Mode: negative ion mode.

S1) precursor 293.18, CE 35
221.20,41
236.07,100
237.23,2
Best ion formula, uncertain: C17H25O4-. The call may need more than this one scan. tR 73.3 min.

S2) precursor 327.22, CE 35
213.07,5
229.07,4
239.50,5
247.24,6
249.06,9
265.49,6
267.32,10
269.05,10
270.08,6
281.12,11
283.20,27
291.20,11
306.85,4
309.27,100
Best ion formula, uncertain: C18H31O5-. The call may need more than this one scan. tR 67.5 min.

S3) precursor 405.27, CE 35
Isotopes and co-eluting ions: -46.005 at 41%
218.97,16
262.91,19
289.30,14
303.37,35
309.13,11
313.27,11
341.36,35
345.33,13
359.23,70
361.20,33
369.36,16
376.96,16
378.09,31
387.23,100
Best ion formula, uncertain: C21H41O5S-. The call may need more than this one scan. tR 68.9 min.

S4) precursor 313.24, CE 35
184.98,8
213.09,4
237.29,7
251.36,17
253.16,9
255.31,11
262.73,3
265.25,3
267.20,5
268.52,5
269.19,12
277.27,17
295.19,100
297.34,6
Best ion formula, uncertain: C18H33O4-. The call may need more than this one scan. tR 68.8 min.

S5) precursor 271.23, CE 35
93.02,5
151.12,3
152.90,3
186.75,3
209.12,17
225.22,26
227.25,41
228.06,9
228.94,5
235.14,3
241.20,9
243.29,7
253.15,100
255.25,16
Best ion formula, uncertain: C16H31O3-. The call may need more than this one scan. tR 74.5 min.

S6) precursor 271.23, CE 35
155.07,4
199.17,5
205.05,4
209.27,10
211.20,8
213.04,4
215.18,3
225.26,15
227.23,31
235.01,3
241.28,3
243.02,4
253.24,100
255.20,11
Best ion formula, uncertain: C16H31O3-. The call may need more than this one scan. tR 72.3 min.

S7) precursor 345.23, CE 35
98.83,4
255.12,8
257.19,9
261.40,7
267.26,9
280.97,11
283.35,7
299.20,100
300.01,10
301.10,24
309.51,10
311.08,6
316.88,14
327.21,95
Best ion formula, uncertain: C18H33O6-. The call may need more than this one scan. tR 62.4 min.

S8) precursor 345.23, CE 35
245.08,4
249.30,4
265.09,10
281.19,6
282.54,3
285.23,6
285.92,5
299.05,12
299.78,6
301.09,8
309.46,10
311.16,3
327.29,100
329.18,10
Best ion formula, uncertain: C18H33O6-. The call may need more than this one scan. tR 73.9 min.

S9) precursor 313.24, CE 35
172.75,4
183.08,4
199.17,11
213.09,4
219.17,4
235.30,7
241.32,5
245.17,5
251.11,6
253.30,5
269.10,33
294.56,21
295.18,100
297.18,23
Best ion formula, uncertain: C18H33O4-. The call may need more than this one scan. tR 72.6 min.

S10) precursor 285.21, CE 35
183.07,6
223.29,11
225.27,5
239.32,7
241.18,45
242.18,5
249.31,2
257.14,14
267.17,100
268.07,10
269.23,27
Best ion formula, uncertain: C16H29O4-. The call may need more than this one scan. tR 71.6 min.

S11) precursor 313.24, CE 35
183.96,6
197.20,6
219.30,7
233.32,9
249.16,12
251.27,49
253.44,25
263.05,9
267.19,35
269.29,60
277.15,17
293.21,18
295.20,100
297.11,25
Best ion formula, uncertain: C18H33O4-. The call may need more than this one scan. tR 71.9 min.

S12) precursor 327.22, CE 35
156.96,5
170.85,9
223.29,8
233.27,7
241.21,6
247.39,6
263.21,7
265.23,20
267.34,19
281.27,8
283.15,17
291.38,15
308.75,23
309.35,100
Best ion formula, uncertain: C18H31O5-. The call may need more than this one scan. The spectrum may be mixed. tR 72.1 min.

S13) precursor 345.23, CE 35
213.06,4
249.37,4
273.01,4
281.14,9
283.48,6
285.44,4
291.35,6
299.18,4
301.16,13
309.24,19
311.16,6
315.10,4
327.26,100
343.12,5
Best ion formula, uncertain: C18H33O6-. The call may need more than this one scan. tR 67.3 min.

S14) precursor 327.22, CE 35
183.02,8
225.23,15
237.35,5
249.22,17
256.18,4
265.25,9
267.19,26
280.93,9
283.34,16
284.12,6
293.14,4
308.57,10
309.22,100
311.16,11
Best ion formula, uncertain: C18H31O5-. The call may need more than this one scan. tR 71.2 min.

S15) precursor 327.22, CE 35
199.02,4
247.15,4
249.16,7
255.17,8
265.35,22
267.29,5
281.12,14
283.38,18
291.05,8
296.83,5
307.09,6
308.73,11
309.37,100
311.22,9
Best ion formula, uncertain: C18H31O5-. The call may need more than this one scan. tR 74.5 min.

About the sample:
Instrument: LTQ-FT (Thermo Fisher Scientific)
Run details: a blank or control run
Dataset: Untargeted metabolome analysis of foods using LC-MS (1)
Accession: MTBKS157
